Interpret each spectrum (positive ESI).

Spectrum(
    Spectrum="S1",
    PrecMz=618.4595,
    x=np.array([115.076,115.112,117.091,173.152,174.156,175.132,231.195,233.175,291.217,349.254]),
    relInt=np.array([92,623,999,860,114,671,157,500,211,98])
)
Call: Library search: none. Tentative formulas, best first: C33H64NO9+ (score 0.12, explains 81%). By mass alone: 115.076 C6H11O2+. Elutes at 9.0 min.

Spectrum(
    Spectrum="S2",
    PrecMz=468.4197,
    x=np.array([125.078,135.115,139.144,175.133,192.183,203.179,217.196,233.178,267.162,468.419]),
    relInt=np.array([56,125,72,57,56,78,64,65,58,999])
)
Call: Ion formula C32H54NO+; adduct and structure open. This ion alone may not settle the call. Elutes at 9.7 min.

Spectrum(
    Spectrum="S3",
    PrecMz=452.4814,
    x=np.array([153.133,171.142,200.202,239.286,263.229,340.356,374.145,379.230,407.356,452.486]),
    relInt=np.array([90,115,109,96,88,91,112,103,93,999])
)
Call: Tentative composition C30H62NO+. A better scan would help confirm this. Elutes at 9.4 min.

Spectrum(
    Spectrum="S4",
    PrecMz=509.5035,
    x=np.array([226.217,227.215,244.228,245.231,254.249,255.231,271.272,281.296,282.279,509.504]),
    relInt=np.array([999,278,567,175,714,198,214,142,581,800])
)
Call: Tentative composition C32H65N2O2+. A better scan would help confirm this. Estimated probability 0.78. Elutes at 9.8 min.
Fragment ions: 226.217 = C14H28NO+; 244.228 = C14H30NO2+; 254.249 = C16H32NO+; 255.231 = C16H31O2+; 271.272 = C16H35N2O+; 281.296 = C18H37N2+; 282.279 = C18H36NO+; 509.504 = C32H65N2O2+ (precursor)
Candidates for C32H64N2O2 [M+H]+, with the chance of each: 10% N-[2-(tetradecanoylamino)ethyl]hexadecanamide, CCCCCCCCCCCCCCCC(=O)NCCNC(=O)CCCCCCCCCCCCC; 90% other

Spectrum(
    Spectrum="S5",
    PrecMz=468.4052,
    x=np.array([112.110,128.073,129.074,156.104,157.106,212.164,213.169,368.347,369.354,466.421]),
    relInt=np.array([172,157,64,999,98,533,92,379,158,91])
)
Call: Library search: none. Formula: undetermined. Elutes at 9.5 min.

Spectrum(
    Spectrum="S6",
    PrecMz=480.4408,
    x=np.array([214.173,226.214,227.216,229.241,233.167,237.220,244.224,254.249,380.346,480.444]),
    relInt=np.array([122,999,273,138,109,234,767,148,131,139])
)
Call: Tentative composition C30H58NO3+. Much of the strong signal is not assigned to this ion. Elutes at 9.3 min.

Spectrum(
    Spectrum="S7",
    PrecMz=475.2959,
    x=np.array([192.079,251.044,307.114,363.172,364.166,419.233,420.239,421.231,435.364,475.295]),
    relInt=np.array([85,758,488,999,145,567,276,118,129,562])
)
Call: Tentative composition C28H44O4P+. Estimated probability 0.84. Elutes at 9.1 min.
Fragment ions: 363.172 = C20H28O4P+; 419.233 = C24H36O4P+; 475.295 = C28H44O4P+ (precursor)
Candidates for C28H43O4P [M+H]+, with the chance of each: 10% CC(C)(C)CC(C)(C)c1ccc(OP(=O)(O)Oc2ccc(C(C)(C)CC(C)(C)C)cc2)cc1; 5% bis(2,4-ditert-butylphenyl) hydrogen phosphate, CC(C)(C)c1ccc(OP(=O)(O)Oc2ccc(C(C)(C)C)cc2C(C)(C)C)c(C(C)(C)C)c1; 4% 2-hexyldecyl diphenyl phosphate, CCCCCCCCC(CCCCCC)COP(=O)(Oc1ccccc1)Oc1ccccc1; 81% other

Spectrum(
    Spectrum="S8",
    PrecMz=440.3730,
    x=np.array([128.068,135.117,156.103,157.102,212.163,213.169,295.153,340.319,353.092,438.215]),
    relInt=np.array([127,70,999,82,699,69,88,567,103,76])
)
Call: Tentative composition C26H50NO4+. Estimated probability 0.81. Elutes at 9.0 min.
Fragment ions: 135.117 = C10H15+; 156.103 = C8H14NO2+; 212.163 = C12H22NO2+; 340.319 = C21H42NO2+

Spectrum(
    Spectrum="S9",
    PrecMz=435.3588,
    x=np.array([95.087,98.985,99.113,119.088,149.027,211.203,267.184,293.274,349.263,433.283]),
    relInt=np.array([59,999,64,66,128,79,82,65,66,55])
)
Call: Tentatively Tris(2-ethylhexyl)phosphate, CCCCC(CC)COP(=O)(OCC(CC)CCCC)OCC(CC)CCCC (C24H51O4P, [M+H]+). Class: Organic phosphoric acids and derivatives. Estimated probability 0.61. Elutes at 9.2 min.
Fragment ions: 98.985 = H4O4P+
Candidates for C24H51O4P [M+H]+, with the chance of each: 61% Tris(2-ethylhexyl)phosphate, CCCCC(CC)COP(=O)(OCC(CC)CCCC)OCC(CC)CCCC; 39% other

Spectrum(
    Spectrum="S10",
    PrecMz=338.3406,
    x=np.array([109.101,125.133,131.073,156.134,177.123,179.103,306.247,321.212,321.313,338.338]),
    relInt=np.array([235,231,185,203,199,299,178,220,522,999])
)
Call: Ion formula C22H44NO+; adduct and structure open. Elutes at 9.7 min.

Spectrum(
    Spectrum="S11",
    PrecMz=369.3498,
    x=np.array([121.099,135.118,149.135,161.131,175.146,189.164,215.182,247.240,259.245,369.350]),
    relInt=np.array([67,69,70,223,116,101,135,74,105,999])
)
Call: Ion formula C27H45+; adduct and structure open. Elutes at 9.6 min.

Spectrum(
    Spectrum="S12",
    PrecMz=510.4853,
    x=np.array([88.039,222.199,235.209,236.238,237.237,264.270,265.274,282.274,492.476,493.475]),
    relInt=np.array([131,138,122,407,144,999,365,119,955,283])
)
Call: C32H64NO3+; most likely C32H63NO3 as [M+H]+. No structure assigned. Class: Sphingolipids. Estimated probability 0.84. Elutes at 9.4 min.
Fragment ions: 88.039 = C3H6NO2+; 236.238 = C16H30N+; 264.270 = C18H34N+; 492.476 = C32H62NO2+

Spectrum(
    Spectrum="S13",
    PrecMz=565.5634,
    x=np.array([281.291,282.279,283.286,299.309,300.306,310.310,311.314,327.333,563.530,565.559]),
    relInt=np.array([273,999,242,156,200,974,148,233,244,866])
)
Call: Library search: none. Tentative formulas, best first: C36H73N2O2+ (score 0.11, explains 51%). Elutes at 9.6 min.

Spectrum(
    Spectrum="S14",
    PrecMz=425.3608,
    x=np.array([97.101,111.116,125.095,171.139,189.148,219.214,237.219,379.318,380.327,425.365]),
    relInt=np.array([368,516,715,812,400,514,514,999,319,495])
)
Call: Tentative composition C26H49O4+. Estimated probability 0.60. Elutes at 9.0 min.
Fragment ions: 97.101 = C7H13+; 111.116 = C8H15+; 125.095 = C8H13O+; 171.139 = C10H19O2+; 189.148 = C10H21O3+; 237.219 = C16H29O+; 379.318 = C24H43O3+; 425.365 = C26H49O4+ (precursor)

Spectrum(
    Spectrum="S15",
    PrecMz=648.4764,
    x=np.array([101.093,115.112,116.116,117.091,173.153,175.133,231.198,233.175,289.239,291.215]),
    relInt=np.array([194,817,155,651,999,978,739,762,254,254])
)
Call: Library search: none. Formula: undetermined. By mass alone: 117.091 C6H13O2+. Elutes at 9.1 min.

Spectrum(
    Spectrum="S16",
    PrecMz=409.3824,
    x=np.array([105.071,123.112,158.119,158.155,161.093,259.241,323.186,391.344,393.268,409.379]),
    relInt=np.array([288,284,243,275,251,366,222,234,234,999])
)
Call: Ion formula C30H49+; adduct and structure open. A better scan would help confirm this. Much of the strong signal is not assigned to this ion. Elutes at 9.8 min.

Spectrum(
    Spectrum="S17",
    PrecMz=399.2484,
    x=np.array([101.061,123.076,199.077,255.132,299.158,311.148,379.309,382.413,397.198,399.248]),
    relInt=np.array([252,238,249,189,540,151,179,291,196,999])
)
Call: Ion formula C18H40O7P+; adduct and structure open. A better scan would help confirm this. Much of the strong signal is not assigned to this ion. Elutes at 9.3 min.

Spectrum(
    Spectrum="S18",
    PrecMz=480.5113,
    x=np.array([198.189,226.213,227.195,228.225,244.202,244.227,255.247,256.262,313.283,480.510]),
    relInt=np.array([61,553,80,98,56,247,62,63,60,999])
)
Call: Tentative composition C32H66NO+. A better scan would help confirm this. Elutes at 9.2 min.

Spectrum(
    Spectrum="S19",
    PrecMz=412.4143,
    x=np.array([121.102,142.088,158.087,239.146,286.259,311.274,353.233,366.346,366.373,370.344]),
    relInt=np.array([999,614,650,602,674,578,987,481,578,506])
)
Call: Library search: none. Formula: undetermined. Losses from the precursor: C2H6O to 366.373. By mass alone: 121.102 C9H13+. Elutes at 9.6 min.

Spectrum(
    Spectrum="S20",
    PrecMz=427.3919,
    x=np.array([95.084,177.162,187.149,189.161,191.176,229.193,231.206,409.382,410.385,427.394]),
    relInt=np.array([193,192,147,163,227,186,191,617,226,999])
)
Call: Ion formula C30H51O+; adduct and structure open. Elutes at 9.6 min.

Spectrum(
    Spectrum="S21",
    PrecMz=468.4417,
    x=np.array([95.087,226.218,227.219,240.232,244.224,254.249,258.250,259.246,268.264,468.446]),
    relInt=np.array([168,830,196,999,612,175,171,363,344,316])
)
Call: Tentative composition C29H58NO3+. A better scan would help confirm this. Elutes at 9.4 min.

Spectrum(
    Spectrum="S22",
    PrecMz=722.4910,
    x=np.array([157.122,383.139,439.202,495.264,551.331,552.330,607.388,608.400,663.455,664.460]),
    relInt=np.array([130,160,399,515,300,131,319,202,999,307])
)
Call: Tentative composition C44H69NO5P+. Estimated probability 0.58. Elutes at 9.2 min.
Fragment ions: 157.122 = C9H17O2+; 439.202 = C26H32O4P+; 495.264 = C30H40O4P+; 551.331 = C34H48O4P+; 607.388 = C38H56O4P+; 663.455 = C42H64O4P+

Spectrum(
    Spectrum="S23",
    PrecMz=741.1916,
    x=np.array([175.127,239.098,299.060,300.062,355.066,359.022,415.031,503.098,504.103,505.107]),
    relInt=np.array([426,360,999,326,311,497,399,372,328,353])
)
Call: Likely siloxane background ion. A better scan would help confirm this. Estimated probability 0.93. Elutes at 9.1 min.

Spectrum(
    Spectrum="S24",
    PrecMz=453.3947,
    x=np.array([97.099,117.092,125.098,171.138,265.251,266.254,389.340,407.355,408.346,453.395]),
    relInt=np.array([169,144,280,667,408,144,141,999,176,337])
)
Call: Tentative composition C28H53O4+. Elutes at 9.4 min.

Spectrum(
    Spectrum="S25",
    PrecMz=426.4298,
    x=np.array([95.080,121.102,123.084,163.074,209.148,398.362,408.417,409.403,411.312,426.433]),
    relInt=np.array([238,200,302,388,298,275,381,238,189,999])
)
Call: Tentative composition C27H56NO2+. Elutes at 9.5 min.

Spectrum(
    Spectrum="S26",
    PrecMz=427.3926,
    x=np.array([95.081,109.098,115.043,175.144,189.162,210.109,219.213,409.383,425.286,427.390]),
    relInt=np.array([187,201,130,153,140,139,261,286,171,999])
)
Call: Ion formula C30H51O+; adduct and structure open. Elutes at 9.3 min.

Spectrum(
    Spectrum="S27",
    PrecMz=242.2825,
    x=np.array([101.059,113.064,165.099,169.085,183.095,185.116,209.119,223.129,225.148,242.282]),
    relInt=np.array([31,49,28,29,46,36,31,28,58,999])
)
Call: Tentative composition C16H36N+. A better scan would help confirm this. Elutes at 9.6 min.

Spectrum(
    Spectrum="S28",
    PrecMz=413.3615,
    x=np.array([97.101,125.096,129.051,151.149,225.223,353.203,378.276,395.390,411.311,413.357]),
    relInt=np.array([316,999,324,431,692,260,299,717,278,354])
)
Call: Tentative composition C25H49O4+. Much of the strong signal is not assigned to this ion. Elutes at 9.1 min.

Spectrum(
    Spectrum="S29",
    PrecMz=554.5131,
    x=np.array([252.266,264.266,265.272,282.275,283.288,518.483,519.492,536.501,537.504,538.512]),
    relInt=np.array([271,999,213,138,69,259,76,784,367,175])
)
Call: C34H68NO4+; most likely C34H67NO4 as [M+H]+. No structure assigned. A better scan would help confirm this. Estimated probability 0.93. Elutes at 9.6 min.
Fragment ions: 252.266 = C17H34N+; 264.266 = C18H34N+; 536.501 = C34H66NO3+

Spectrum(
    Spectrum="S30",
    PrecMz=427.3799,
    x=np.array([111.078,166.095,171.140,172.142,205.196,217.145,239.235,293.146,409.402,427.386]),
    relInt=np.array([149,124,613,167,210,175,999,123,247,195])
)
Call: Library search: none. Formula: undetermined. Elutes at 9.4 min.

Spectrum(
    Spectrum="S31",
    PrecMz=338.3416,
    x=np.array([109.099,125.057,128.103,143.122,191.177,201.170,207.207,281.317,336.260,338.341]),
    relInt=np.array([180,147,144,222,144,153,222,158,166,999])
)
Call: Tentative composition C22H44NO+. A better scan would help confirm this. Elutes at 9.2 min.

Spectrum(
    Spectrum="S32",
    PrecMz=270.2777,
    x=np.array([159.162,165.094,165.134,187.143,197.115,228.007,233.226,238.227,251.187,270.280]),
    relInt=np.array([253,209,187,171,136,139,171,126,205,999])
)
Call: Ion formula C17H36NO+; adduct and structure open. A better scan would help confirm this. Elutes at 9.5 min.

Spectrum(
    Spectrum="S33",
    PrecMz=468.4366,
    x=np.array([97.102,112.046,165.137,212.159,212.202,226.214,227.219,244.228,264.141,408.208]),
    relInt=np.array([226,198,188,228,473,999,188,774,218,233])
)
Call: Tentative composition C29H58NO3+. A better scan would help confirm this. Much of the strong signal is not assigned to this ion. Elutes at 9.4 min.

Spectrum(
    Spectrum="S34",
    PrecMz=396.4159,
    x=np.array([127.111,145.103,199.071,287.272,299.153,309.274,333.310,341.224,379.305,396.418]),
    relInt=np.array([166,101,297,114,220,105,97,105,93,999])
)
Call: Tentative composition C26H54NO+. A better scan would help confirm this. Elutes at 9.5 min.

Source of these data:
Sample origin: Homo sapiens
MS platform: maXis
Preparation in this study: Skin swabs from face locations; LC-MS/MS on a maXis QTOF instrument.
Time: day 1, 8 hours after first use
Treatment: Colgate facial cleanser
Material: facial skin swab
Study: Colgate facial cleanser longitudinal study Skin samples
